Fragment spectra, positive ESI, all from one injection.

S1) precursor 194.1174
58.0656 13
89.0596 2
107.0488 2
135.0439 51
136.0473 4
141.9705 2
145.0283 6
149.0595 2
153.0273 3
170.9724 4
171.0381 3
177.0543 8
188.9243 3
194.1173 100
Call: Ion C11H16NO2+, likely [M+H]+ of C11H15NO2; structure open. A better scan would help confirm this. Confidence 0.77. Retention time: 0.0 min.
Possible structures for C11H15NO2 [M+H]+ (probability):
- Butyl 4-aminobenzoate, CCCCOC(=O)c1ccc(N)cc1, p=0.08
- CNC(C)Cc1cccc(C(=O)O)c1 (in silico), p=0.05
- 4-[2-(methylamino)propyl]benzoic acid, CNC(C)Cc1ccc(C(=O)O)cc1, p=0.03
- something else, p=0.84
Annotated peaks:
- m/z 58.0656 C3H8N+
- m/z 135.0439 C8H7O2+ (loss of C3H9N)
- m/z 149.0595 C9H9O2+ (loss of C2H7N)
- m/z 194.1173 C11H16NO2+ precursor

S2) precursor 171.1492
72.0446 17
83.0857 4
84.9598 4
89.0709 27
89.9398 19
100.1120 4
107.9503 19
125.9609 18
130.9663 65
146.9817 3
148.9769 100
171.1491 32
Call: Best ion formula, uncertain: C9H19N2O+. Some main peaks are unassigned, so the spectrum may be mixed. Retention time: 0.0 min.

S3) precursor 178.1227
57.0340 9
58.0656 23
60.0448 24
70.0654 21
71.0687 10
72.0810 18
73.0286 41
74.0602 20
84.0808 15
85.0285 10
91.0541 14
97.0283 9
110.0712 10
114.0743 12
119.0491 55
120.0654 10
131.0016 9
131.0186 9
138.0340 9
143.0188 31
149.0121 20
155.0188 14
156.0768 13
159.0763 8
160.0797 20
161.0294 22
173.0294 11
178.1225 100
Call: Best ion formula, uncertain: C11H16NO+. Retention time: 0.3 min.

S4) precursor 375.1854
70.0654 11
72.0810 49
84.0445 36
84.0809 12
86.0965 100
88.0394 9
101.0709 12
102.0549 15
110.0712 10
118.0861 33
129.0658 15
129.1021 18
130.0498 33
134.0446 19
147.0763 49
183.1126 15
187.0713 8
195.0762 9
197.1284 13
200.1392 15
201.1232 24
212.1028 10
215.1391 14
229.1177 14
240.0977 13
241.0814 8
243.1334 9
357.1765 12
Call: Tentatively Leu-Asp-Gln, CC(C)CC(N)C(=O)NC(CC(=O)O)C(=O)NC(CCC(N)=O)C(=O)O or a related isomer (C15H26N4O7, [M+H]+). Class: Polypeptides. Confidence 0.52. Retention time: 0.5 min.
Possible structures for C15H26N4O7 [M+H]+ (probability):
- Leu-Asp-Gln, CC(C)CC(N)C(=O)NC(CC(=O)O)C(=O)NC(CCC(N)=O)C(=O)O, p=0.16
- something else, p=0.84
Annotated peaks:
- m/z 70.0654 C4H8N+
- m/z 72.0810 C4H10N+
- m/z 84.0445 C4H6NO+
- m/z 84.0809 C5H10N+
- m/z 86.0965 C5H12N+
- m/z 88.0394 C3H6NO2+
- m/z 101.0709 C4H9N2O+
- m/z 102.0549 C4H8NO2+
- m/z 110.0712 C5H8N3+
- m/z 118.0861 C5H12NO2+
- m/z 129.0658 C5H9N2O2+
- m/z 129.1021 C6H13N2O+
- m/z 130.0498 C5H8NO3+
- m/z 134.0446 C4H8NO4+
- m/z 147.0763 C5H11N2O3+
- m/z 183.1126 C9H15N2O2+
- m/z 187.0713 C7H11N2O4+
- m/z 195.0762 C9H11N2O3+
- m/z 197.1284 C10H17N2O2+
- m/z 200.1392 C9H18N3O2+
- m/z 201.1232 C9H17N2O3+
- m/z 212.1028 C9H14N3O3+
- m/z 215.1391 C10H19N2O3+
- m/z 229.1177 C10H17N2O4+
- m/z 240.0977 C10H14N3O4+
- m/z 241.0814 C10H13N2O5+
- m/z 243.1334 C11H19N2O4+
- m/z 357.1765 C15H25N4O6+ (loss of H2O)

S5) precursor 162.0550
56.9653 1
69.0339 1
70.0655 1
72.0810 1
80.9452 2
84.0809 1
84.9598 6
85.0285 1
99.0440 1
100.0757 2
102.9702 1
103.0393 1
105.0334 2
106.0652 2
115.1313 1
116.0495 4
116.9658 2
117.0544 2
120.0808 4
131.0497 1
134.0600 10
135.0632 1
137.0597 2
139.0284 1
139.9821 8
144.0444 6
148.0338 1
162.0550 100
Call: Ion C9H8NO2+, likely [M+H]+ of C9H7NO2; structure open. Retention time: 0.5 min.

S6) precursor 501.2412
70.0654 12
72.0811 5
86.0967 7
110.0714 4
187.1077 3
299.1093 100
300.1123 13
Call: Low-mass fragments fit 86.0967 C5H12N+, 72.0811 C4H10N+, 70.0654 C4H8N+. Candidate ion formulas, none certain: C27H37N2O5S+ 0.17. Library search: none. Retention time: 0.7 min.

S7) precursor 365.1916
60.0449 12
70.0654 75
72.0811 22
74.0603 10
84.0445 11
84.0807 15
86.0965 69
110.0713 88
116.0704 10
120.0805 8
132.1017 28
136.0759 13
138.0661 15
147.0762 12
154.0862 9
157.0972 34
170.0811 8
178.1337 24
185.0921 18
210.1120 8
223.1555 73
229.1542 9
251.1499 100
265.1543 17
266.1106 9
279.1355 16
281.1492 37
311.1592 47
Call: Best ion formula, uncertain: C15H29N2O8+. Confidence 0.52. Retention time: 0.7 min.
Annotated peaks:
- m/z 60.0449 C2H6NO+
- m/z 70.0654 C4H8N+
- m/z 72.0811 C4H10N+
- m/z 74.0603 C3H8NO+
- m/z 84.0445 C4H6NO+
- m/z 84.0807 C5H10N+
- m/z 86.0965 C5H12N+
- m/z 116.0704 C5H10NO2+
- m/z 120.0805 C8H10N+
- m/z 132.1017 C6H14NO2+
- m/z 136.0759 C8H10NO+
- m/z 147.0762 C5H11N2O3+
- m/z 154.0862 C8H12NO2+
- m/z 157.0972 C7H13N2O2+
- m/z 170.0811 C8H12NO3+
- m/z 185.0921 C8H13N2O3+
- m/z 223.1555 C10H23O5+
- m/z 229.1542 C11H21N2O3+
- m/z 251.1499 C11H23O6+
- m/z 265.1543 C14H21N2O3+
- m/z 279.1355 C14H19N2O4+ (loss of CH10O4)
- m/z 281.1492 C14H21N2O4+ (loss of CH8O4)
- m/z 311.1592 C15H23N2O5+ (loss of 3 H2O)

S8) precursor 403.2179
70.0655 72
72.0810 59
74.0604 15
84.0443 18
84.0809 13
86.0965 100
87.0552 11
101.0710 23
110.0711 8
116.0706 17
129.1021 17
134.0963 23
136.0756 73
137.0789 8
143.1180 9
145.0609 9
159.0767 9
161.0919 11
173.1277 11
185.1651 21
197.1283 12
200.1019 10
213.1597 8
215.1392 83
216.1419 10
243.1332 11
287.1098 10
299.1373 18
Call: Low-mass fragments fit 134.0963 C9H12N+, 116.0706 C5H10NO2+, 101.0710 C4H9N2O+, 87.0552 C3H7N2O+, 86.0965 C5H12N+, 84.0809 C5H10N+, 84.0443 C4H6NO+, 74.0604 C3H8NO+, 72.0810 C4H10N+, 70.0655 C4H8N+. Often a marker: 86.0965 (leucine or isoleucine immonium), 84.0443 (glutamate or glutamine fragment), 70.0655 (proline immonium); isomers are possible. Candidate ion formulas, none certain: C17H31N4O7+ 0.08. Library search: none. Retention time: 0.7 min.

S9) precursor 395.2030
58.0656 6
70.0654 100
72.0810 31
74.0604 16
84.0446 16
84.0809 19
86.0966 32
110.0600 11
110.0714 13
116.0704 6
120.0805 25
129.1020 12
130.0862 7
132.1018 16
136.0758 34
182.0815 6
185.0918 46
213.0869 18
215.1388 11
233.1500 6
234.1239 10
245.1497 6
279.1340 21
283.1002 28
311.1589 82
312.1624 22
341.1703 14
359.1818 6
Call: Ion C16H31N2O9+, likely [M+H]+ of C16H30N2O9; structure open. Confidence 0.71. Retention time: 0.8 min.
Annotated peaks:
- m/z 58.0656 C3H8N+
- m/z 70.0654 C4H8N+
- m/z 72.0810 C4H10N+
- m/z 74.0604 C3H8NO+
- m/z 84.0446 C4H6NO+
- m/z 84.0809 C5H10N+
- m/z 86.0966 C5H12N+
- m/z 110.0600 C6H8NO+
- m/z 116.0704 C5H10NO2+
- m/z 120.0805 C8H10N+
- m/z 129.1020 C6H13N2O+
- m/z 130.0862 C6H12NO2+
- m/z 132.1018 C6H14NO2+
- m/z 136.0758 C8H10NO+
- m/z 182.0815 C9H12NO3+
- m/z 185.0918 C8H13N2O3+
- m/z 213.0869 C9H13N2O4+
- m/z 215.1388 C10H19N2O3+
- m/z 233.1500 C10H21N2O4+
- m/z 245.1497 C11H21N2O4+
- m/z 279.1340 C14H19N2O4+
- m/z 283.1002 C10H19O9+
- m/z 311.1589 C15H23N2O5+ (loss of CH8O4)
- m/z 341.1703 C16H25N2O6+ (loss of 3 H2O)
- m/z 359.1818 C16H27N2O7+ (loss of 2 H2O)

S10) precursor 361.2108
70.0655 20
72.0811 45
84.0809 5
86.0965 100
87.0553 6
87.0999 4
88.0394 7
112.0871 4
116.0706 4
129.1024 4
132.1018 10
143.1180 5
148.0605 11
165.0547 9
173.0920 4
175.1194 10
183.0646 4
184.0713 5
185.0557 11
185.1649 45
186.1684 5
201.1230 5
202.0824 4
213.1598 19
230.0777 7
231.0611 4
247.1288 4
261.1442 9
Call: Low-mass fragments fit 88.0394 C3H6NO2+, 87.0553 C3H7N2O+, 86.0965 C5H12N+, 72.0811 C4H10N+, 70.0655 C4H8N+. Often a marker: 70.0655 (proline immonium); isomers are possible. Candidate ion formulas, none certain: C20H29N2O4+ 0.32. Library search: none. Retention time: 0.8 min.

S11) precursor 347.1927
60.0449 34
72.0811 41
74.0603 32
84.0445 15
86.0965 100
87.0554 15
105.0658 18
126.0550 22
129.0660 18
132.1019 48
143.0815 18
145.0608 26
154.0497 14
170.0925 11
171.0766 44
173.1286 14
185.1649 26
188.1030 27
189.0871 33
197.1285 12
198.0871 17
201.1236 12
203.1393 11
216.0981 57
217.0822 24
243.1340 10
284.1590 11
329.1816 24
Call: Ion C14H27N4O6+, likely [M+H]+ of C14H26N4O6; structure open. Confidence 0.83. Retention time: 0.8 min.
Annotated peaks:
- m/z 60.0449 C2H6NO+
- m/z 72.0811 C4H10N+
- m/z 74.0603 C3H8NO+
- m/z 84.0445 C4H6NO+
- m/z 86.0965 C5H12N+
- m/z 87.0554 C3H7N2O+
- m/z 105.0658 C3H9N2O2+
- m/z 126.0550 C6H8NO2+
- m/z 129.0660 C5H9N2O2+
- m/z 132.1019 C6H14NO2+
- m/z 143.0815 C6H11N2O2+
- m/z 145.0608 C5H9N2O3+
- m/z 154.0497 C7H8NO3+
- m/z 170.0925 C7H12N3O2+
- m/z 171.0766 C7H11N2O3+
- m/z 173.1286 C8H17N2O2+
- m/z 185.1649 C10H21N2O+
- m/z 188.1030 C7H14N3O3+
- m/z 189.0871 C7H13N2O4+
- m/z 197.1285 C10H17N2O2+
- m/z 198.0871 C8H12N3O3+
- m/z 201.1236 C9H17N2O3+
- m/z 203.1393 C9H19N2O3+
- m/z 216.0981 C8H14N3O4+
- m/z 217.0822 C8H13N2O5+
- m/z 243.1340 C11H19N2O4+
- m/z 284.1590 C13H22N3O4+ (loss of CH5NO2)
- m/z 329.1816 C14H25N4O5+ (loss of H2O)

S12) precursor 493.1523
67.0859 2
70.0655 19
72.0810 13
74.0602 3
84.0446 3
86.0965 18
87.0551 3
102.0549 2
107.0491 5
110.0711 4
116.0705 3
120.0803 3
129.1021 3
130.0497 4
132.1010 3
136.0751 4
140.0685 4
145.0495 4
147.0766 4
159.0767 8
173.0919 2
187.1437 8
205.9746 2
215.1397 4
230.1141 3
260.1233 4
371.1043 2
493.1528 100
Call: Low-mass fragments fit 130.0497 C5H8NO3+, 120.0803 C8H10N+, 116.0705 C5H10NO2+, 102.0549 C4H8NO2+, 87.0551 C3H7N2O+, 86.0965 C5H12N+, 84.0446 C4H6NO+, 74.0602 C3H8NO+, 72.0810 C4H10N+, 70.0655 C4H8N+. Often a marker: 120.0803 (phenylalanine immonium), 86.0965 (leucine or isoleucine immonium), 84.0446 (glutamate or glutamine fragment); isomers are possible. Formula: undetermined. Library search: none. Retention time: 0.8 min.

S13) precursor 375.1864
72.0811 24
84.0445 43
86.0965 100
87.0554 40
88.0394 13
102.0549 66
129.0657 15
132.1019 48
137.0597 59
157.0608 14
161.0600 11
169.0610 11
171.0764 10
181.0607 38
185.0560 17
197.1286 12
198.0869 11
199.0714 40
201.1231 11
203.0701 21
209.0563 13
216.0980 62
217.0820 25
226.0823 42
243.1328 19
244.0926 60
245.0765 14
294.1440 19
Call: Tentatively Asn-Glu-Ile, CCC(C)C(NC(=O)C(CCC(=O)O)NC(=O)C(N)CC(N)=O)C(=O)O or a related isomer (C15H26N4O7, [M+H]+). Confidence 0.52. Retention time: 0.9 min.
Possible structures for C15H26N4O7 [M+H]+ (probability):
- Asn-Glu-Ile, CCC(C)C(NC(=O)C(CCC(=O)O)NC(=O)C(N)CC(N)=O)C(=O)O, p=0.34
- Asn-Glu-Leu, CC(C)CC(NC(=O)C(CCC(=O)O)NC(=O)C(N)CC(N)=O)C(=O)O, p=0.03
- something else, p=0.63
Annotated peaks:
- m/z 72.0811 C4H10N+
- m/z 84.0445 C4H6NO+
- m/z 86.0965 C5H12N+
- m/z 87.0554 C3H7N2O+
- m/z 88.0394 C3H6NO2+
- m/z 102.0549 C4H8NO2+
- m/z 129.0657 C5H9N2O2+
- m/z 132.1019 C6H14NO2+
- m/z 137.0597 C8H9O2+
- m/z 157.0608 C6H9N2O3+
- m/z 161.0600 C10H9O2+
- m/z 169.0610 C7H9N2O3+
- m/z 171.0764 C7H11N2O3+
- m/z 181.0607 C8H9N2O3+
- m/z 185.0560 C7H9N2O4+
- m/z 197.1286 C10H17N2O2+
- m/z 198.0869 C8H12N3O3+
- m/z 199.0714 C8H11N2O4+
- m/z 201.1231 C9H17N2O3+
- m/z 203.0701 C12H11O3+
- m/z 216.0980 C8H14N3O4+
- m/z 217.0820 C8H13N2O5+
- m/z 226.0823 C9H12N3O4+
- m/z 243.1328 C11H19N2O4+
- m/z 244.0926 C9H14N3O5+
- m/z 245.0765 C9H13N2O6+
- m/z 294.1440 C14H20N3O4+ (loss of CH7NO3)

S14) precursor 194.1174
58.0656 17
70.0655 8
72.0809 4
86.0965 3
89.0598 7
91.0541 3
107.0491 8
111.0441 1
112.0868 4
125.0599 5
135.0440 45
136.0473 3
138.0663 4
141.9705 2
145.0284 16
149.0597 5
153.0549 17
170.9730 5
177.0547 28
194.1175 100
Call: Best ion formula, uncertain: C11H16NO2+. Confidence 0.79. Retention time: 0.9 min.
Possible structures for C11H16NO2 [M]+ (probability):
- (4-carboxyphenyl)methyl-trimethylazanium, C[N+](C)(C)Cc1ccc(C(=O)O)cc1, p=0.16
- something else, p=0.84
Annotated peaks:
- m/z 58.0656 C3H8N+
- m/z 70.0655 C4H8N+
- m/z 72.0809 C4H10N+
- m/z 86.0965 C5H12N+
- m/z 91.0541 C7H7+
- m/z 107.0491 C7H7O+ (loss of C4H9NO)
- m/z 125.0599 C7H9O2+ (loss of C4H7N)
- m/z 135.0440 C8H7O2+ (loss of C3H9N)
- m/z 149.0597 C9H9O2+ (loss of C2H7N)
- m/z 194.1175 C11H16NO2+ precursor

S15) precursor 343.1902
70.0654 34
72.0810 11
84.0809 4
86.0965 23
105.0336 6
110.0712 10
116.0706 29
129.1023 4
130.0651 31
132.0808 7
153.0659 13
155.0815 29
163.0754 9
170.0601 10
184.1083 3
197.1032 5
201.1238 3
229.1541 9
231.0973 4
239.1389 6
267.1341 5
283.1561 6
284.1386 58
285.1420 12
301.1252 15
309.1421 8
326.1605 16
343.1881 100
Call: Low-mass fragments fit 132.0808 C9H10N+, 130.0651 C9H8N+, 116.0706 C5H10NO2+, 86.0965 C5H12N+, 84.0809 C5H10N+, 72.0810 C4H10N+, 70.0654 C4H8N+. Often a marker: 130.0651 (indole methylene), 86.0965 (leucine or isoleucine immonium), 70.0654 (proline immonium); isomers are possible. Formula: undetermined. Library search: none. Retention time: 1.0 min.

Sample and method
Species: Mus musculus
Mass spectrometer: Q Exactive
Run details: material: feces; strain: C57BL/6N; method: C18 UHPLC, Q Exactive, positive mode
Title: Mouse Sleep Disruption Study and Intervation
